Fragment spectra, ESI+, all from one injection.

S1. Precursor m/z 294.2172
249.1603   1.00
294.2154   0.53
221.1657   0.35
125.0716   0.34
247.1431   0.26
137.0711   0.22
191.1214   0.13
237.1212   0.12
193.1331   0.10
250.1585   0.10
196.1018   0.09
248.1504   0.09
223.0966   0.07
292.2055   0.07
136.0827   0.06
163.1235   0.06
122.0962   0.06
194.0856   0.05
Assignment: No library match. Tentative formulas, best first: C16H28N3O2+ (52% of fragment height). If C16H28N3O2+: fragment formulas: 249.1603 C14H21N2O2+, 221.1657 C13H21N2O+, 193.1331 C11H17N2O+, 163.1235 C10H15N2+, 137.0711 C7H9N2O+, 125.0716 C6H9N2O+, 122.0962 C8H12N+. Neutral losses: C2H7N to 249.1603. RT = 11.8 min

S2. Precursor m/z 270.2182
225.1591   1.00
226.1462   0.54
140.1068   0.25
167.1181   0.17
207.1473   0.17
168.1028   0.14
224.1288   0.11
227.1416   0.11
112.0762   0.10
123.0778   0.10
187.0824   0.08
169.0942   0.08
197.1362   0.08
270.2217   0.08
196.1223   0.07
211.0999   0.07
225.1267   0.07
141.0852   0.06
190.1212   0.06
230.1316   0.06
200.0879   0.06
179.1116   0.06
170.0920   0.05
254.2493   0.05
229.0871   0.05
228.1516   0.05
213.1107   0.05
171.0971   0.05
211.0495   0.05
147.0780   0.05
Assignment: The ion is C14H28N3O2+. This scan alone may not settle the call. RT = 10.8 min.
Peak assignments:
112.0762 C6H10NO+
140.1068 C8H14NO+
167.1181 C9H15N2O+
168.1028 C9H14NO2+
170.0920 C7H12N3O2+
225.1591 C12H21N2O2+

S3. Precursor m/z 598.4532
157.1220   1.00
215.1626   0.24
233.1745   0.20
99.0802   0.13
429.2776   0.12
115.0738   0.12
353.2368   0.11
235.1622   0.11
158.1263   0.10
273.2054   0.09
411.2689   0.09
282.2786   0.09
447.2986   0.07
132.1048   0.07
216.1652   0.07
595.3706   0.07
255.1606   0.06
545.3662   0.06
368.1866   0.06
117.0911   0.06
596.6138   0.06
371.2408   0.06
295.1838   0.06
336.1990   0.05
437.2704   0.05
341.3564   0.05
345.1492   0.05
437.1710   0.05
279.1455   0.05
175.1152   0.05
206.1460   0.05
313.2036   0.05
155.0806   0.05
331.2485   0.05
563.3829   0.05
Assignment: Tentative composition C30H64NO10+. RT = 10.7 min.
Peak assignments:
99.0802 C6H11O+
117.0911 C6H13O2+
157.1220 C9H17O2+
233.1745 C12H25O4+
273.2054 C15H29O4+
282.2786 C18H36NO+

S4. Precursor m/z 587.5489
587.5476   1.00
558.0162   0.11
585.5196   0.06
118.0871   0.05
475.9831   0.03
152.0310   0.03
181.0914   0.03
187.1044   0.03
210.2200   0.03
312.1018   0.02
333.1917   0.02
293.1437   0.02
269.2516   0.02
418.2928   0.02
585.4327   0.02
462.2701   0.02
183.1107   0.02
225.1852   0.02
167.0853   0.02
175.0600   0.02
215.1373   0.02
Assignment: Tentative composition C36H72N2NaO2+. This ion alone may not settle the call. RT = 10.5 min

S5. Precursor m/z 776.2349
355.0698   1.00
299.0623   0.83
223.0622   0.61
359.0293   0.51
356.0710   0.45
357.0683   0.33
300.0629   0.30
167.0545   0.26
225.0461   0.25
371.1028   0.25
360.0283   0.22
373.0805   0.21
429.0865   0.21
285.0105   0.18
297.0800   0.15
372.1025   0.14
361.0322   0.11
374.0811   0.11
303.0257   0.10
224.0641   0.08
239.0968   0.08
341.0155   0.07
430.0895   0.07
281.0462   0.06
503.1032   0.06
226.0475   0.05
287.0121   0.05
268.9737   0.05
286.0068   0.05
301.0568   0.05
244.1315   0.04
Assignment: Likely siloxane background ion. RT = 11.1 min

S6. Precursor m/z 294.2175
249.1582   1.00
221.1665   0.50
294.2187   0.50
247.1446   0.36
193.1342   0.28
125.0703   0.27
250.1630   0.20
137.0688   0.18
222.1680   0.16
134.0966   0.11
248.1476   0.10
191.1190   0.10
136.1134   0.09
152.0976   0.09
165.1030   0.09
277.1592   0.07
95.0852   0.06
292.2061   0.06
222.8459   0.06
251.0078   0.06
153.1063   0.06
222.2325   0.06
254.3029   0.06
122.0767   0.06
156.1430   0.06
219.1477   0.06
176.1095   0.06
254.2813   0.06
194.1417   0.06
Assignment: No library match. Formula: undetermined. Small ions: 134.0966 C9H12N+, 95.0852 C7H11+. RT = 11.3 min

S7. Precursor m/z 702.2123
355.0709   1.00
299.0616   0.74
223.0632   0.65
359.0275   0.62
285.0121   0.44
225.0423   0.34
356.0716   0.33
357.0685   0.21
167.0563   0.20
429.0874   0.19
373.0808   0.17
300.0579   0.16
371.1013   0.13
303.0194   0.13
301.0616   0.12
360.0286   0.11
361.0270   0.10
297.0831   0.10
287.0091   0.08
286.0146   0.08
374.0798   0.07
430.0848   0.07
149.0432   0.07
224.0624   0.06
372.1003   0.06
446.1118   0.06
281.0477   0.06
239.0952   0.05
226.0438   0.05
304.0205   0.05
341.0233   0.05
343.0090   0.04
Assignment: Likely siloxane background ion. RT = 10.6 min

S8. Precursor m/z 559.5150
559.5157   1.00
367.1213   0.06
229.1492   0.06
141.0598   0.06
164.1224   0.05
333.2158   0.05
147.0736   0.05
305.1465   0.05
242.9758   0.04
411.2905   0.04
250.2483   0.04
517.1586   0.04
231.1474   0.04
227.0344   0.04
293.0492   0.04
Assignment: The ion is C34H68N2NaO2+. This ion alone may not settle the call. RT = 11.5 min

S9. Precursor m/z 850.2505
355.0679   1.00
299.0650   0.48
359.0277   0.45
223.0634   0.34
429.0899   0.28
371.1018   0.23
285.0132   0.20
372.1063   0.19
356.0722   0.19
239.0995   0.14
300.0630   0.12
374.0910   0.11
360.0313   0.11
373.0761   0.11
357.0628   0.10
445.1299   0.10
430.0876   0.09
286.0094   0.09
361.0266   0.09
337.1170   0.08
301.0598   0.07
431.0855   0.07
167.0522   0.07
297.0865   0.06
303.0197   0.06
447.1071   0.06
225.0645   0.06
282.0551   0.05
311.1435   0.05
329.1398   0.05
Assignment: Likely siloxane background ion. RT = 11.6 min

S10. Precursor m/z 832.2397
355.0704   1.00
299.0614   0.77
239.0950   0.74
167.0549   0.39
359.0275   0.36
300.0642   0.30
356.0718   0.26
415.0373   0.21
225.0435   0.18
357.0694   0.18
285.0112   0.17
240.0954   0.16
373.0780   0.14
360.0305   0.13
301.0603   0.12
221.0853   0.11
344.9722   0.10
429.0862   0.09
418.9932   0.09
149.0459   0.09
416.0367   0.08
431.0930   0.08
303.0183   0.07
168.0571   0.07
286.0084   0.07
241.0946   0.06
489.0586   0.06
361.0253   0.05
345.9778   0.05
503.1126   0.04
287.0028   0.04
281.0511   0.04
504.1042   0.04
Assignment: Likely siloxane background ion. RT = 11.3 min

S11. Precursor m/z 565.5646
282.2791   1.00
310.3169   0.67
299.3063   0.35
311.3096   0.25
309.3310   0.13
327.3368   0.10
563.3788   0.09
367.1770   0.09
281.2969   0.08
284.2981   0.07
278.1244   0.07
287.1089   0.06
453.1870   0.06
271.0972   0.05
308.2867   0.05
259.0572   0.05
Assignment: [M+H]+ of C36H72N2O2; probably N-[2-(hexadecanoylamino)ethyl]octadecanamide, CCCCCCCCCCCCCCCCCC(=O)NCCNC(=O)CCCCCCCCCCCCCCC or a near isomer. Likely class: Fatty Acyls. This scan alone may not settle the call. RT = 10.8 min.
Ranked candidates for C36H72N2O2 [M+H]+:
N-[2-(hexadecanoylamino)ethyl]octadecanamide, CCCCCCCCCCCCCCCCCC(=O)NCCNC(=O)CCCCCCCCCCCCCCC: 74%
not listed: 26%
Peak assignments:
282.2791 C18H36NO+
299.3063 C18H39N2O+
327.3368 C20H43N2O+

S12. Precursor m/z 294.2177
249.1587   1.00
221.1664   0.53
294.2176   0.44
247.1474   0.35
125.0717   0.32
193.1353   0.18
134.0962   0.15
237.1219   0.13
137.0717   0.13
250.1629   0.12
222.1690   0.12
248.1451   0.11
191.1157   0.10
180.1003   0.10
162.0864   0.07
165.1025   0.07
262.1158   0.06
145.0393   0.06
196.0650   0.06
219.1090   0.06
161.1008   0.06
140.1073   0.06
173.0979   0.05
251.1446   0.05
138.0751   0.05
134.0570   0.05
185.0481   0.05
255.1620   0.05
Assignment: Tentative composition C16H28N3O2+. This scan alone may not settle the call. RT = 10.7 min

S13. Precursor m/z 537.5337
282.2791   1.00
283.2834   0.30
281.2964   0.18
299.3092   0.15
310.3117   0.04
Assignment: [M+H]+ of C34H68N2O2; a weak lead is N-[2-(hexadecanoylamino)ethyl]hexadecanamide, CCCCCCCCCCCCCCCC(=O)NCCNC(=O)CCCCCCCCCCCCCCC or something close to it. This scan alone may not settle the call. RT = 11.0 min.
Ranked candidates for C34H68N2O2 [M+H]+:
N-[2-(hexadecanoylamino)ethyl]hexadecanamide, CCCCCCCCCCCCCCCC(=O)NCCNC(=O)CCCCCCCCCCCCCCC: 60%
not listed: 40%
Peak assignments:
281.2964 C18H37N2+
282.2791 C18H36NO+
310.3117 C20H40NO+

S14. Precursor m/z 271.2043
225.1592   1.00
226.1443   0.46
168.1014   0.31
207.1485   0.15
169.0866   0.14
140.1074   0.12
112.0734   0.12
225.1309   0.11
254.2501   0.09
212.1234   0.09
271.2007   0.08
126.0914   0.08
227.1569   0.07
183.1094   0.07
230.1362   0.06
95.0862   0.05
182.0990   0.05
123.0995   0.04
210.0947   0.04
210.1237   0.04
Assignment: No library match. Formula: undetermined. Small ions: 169.0866 C9H13O3+, 95.0862 C7H11+. RT = 10.9 min

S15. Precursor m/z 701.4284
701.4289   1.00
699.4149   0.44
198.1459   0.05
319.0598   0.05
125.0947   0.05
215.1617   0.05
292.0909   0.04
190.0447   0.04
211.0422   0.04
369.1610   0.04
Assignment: Tentative composition C40H61O10+. This scan alone may not settle the call. RT = 11.7 min

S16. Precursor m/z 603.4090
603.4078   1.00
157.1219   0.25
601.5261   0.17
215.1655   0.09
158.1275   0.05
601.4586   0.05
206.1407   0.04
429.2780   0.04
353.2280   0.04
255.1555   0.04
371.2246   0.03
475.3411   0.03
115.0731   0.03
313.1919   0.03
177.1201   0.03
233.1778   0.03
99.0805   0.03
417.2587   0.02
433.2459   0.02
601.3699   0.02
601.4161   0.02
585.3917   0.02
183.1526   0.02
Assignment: Tentative composition C30H60NaO10+. This scan alone may not settle the call. RT = 10.7 min

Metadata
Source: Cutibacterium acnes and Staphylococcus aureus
Mass spectrometer: maXis
Medium: BHI with XAD16
Setting: anaerobic
Material: culture XAD16 extract
Method: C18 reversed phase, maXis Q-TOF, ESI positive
Strain: KPA171202 and JE2
Extract: methanol-water (4:1)
Treatment: coculture
Study: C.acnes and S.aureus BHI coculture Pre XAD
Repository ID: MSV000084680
